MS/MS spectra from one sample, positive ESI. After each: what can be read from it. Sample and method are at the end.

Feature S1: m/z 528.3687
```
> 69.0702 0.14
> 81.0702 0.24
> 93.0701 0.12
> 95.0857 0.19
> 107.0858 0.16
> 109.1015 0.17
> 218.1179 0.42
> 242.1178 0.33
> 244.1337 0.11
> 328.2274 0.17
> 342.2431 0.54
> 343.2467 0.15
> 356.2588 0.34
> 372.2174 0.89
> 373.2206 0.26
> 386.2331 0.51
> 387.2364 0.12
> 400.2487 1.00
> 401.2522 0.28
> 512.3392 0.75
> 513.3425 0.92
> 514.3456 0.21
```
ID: Tentative composition C32H50NO5+. Confidence 0.78. It comes off at 5.7 min.
Peak assignments: 512.3392 = C31H46NO5+ loss of CH4 | 400.2487 = C24H34NO4+ | 386.2331 = C23H32NO4+ | 372.2174 = C22H30NO4+ | 356.2588 = C23H34NO2+ | 342.2431 = C22H32NO2+ | 328.2274 = C21H30NO2+ | 244.1337 = C15H18NO2+ | 242.1178 = C15H16NO2+ | 218.1179 = C13H16NO2+ | 109.1015 = C8H13+ | 107.0858 = C8H11+ | 95.0857 = C7H11+ | 93.0701 = C7H9+ | 81.0702 = C6H9+ | 69.0702 = C5H9+

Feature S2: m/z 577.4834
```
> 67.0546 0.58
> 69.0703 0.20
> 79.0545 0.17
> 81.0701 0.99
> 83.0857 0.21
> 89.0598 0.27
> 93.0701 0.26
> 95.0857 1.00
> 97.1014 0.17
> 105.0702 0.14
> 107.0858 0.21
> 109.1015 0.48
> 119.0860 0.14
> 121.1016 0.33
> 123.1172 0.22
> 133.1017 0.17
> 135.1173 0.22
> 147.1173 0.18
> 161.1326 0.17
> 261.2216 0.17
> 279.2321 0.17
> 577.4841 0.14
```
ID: Tentative composition C36H65O5+. Another ion of the same compound would help confirm this. Confidence 0.75. It comes off at 5.8 min.
Peak assignments: 577.4841 = precursor | 279.2321 = C18H31O2+ | 261.2216 = C18H29O+ | 161.1326 = C12H17+ | 147.1173 = C11H15+ | 135.1173 = C10H15+ | 133.1017 = C10H13+ | 123.1172 = C9H15+ | 119.0860 = C9H11+ | 109.1015 = C8H13+ | 107.0858 = C8H11+ | 105.0702 = C8H9+ | 97.1014 = C7H13+ | 95.0857 = C7H11+ | 93.0701 = C7H9+ | 83.0857 = C6H11+ | 81.0701 = C6H9+ | 79.0545 = C6H7+ | 69.0703 = C5H9+ | 67.0546 = C5H7+

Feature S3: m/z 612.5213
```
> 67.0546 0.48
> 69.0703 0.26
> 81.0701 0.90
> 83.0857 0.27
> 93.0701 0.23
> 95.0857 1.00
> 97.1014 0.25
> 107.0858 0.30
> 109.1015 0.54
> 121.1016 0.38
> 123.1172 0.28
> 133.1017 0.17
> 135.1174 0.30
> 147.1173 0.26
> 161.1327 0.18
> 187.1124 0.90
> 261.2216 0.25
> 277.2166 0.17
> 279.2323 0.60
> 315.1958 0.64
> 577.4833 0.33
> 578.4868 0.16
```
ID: Tentative composition C36H70NO6+. It comes off at 5.8 min.
Peak assignments: 577.4833 = C36H65O5+ loss of H2O + NH3 | 315.1958 = C20H27O3+ | 279.2323 = C18H31O2+ | 277.2166 = C18H29O2+ | 261.2216 = C18H29O+ | 187.1124 = C13H15O+ | 161.1327 = C12H17+ | 147.1173 = C11H15+ | 135.1174 = C10H15+ | 133.1017 = C10H13+ | 123.1172 = C9H15+ | 109.1015 = C8H13+ | 107.0858 = C8H11+ | 97.1014 = C7H13+ | 95.0857 = C7H11+ | 93.0701 = C7H9+ | 83.0857 = C6H11+ | 81.0701 = C6H9+ | 69.0703 = C5H9+ | 67.0546 = C5H7+

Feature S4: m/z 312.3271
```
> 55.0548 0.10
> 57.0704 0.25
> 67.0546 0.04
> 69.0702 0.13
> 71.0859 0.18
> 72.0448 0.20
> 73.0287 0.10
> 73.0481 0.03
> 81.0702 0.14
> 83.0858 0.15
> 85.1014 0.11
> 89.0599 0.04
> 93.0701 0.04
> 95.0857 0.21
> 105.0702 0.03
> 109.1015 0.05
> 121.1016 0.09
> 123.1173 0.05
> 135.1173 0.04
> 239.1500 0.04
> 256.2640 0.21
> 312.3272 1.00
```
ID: Tentative composition C20H42NO+. A better scan would help confirm this. Confidence 0.78. It comes off at 5.9 min.
Peak assignments: 312.3272 = precursor | 256.2640 = C16H34NO+ loss of C4H8 | 135.1173 = C10H15+ | 123.1173 = C9H15+ | 109.1015 = C8H13+ | 95.0857 = C7H11+ | 93.0701 = C7H9+ | 85.1014 = C6H13+ | 83.0858 = C6H11+ | 81.0702 = C6H9+ | 72.0448 = C3H6NO+ | 71.0859 = C5H11+ | 69.0702 = C5H9+ | 67.0546 = C5H7+ | 57.0704 = C4H9+ | 55.0548 = C4H7+

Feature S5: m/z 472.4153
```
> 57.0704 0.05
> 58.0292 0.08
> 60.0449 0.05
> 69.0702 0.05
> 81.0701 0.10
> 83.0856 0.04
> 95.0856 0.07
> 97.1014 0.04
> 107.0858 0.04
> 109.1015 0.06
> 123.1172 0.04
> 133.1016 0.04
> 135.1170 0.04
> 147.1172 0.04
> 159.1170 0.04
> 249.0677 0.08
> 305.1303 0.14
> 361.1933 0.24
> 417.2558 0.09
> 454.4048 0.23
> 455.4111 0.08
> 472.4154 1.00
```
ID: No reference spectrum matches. Formula: undetermined. Losses from the precursor: H2O to 454.4048. Fragments with one fitting formula: 159.1170 C12H15+, 147.1172 C11H15+, 135.1170 C10H15+, 133.1016 C10H13+, 123.1172 C9H15+, 109.1015 C8H13+, 107.0858 C8H11+, 97.1014 C7H13+, 95.0856 C7H11+, 83.0856 C6H11+, 81.0701 C6H9+, 69.0702 C5H9+, 60.0449 C2H6NO+, 58.0292 C2H4NO+, 57.0704 C4H9+. It comes off at 6.0 min.

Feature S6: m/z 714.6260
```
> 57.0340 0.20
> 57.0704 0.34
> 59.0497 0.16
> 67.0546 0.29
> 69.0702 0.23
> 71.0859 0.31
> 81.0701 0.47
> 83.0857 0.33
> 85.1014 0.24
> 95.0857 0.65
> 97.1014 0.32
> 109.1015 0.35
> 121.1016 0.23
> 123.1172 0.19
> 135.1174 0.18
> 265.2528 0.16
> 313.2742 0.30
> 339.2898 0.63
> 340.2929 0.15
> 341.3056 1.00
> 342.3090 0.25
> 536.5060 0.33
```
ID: Tentative composition C42H84NO7+. Confidence 0.80. It comes off at 6.4 min.
Peak assignments: 536.5060 = C34H66NO3+ | 341.3056 = C21H41O3+ | 339.2898 = C21H39O3+ | 313.2742 = C19H37O3+ | 265.2528 = C18H33O+ | 135.1174 = C10H15+ | 123.1172 = C9H15+ | 109.1015 = C8H13+ | 97.1014 = C7H13+ | 95.0857 = C7H11+ | 85.1014 = C6H13+ | 83.0857 = C6H11+ | 81.0701 = C6H9+ | 71.0859 = C5H11+ | 69.0702 = C5H9+ | 67.0546 = C5H7+ | 59.0497 = C3H7O+ | 57.0704 = C4H9+ | 57.0340 = C3H5O+

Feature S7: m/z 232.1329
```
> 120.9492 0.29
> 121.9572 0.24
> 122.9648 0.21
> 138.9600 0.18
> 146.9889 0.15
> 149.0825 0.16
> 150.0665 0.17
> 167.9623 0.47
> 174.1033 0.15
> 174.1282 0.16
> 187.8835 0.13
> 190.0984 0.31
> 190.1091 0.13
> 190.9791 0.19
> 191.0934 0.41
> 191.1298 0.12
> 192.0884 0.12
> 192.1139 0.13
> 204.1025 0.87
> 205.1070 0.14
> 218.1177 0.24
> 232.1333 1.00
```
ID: C14H18NO2+; most likely C14H17NO2 as [M+H]+. No structure assigned. It comes off at 6.7 min.

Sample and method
Sample origin: Mus musculus
Acquired on: Q-Exactive
Preparation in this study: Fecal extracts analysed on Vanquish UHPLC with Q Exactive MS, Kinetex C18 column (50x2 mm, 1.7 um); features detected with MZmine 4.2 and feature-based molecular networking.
Material: feces
Genotype: Apoe knockout
Title: ApoEKO IHC mousegut
Accession: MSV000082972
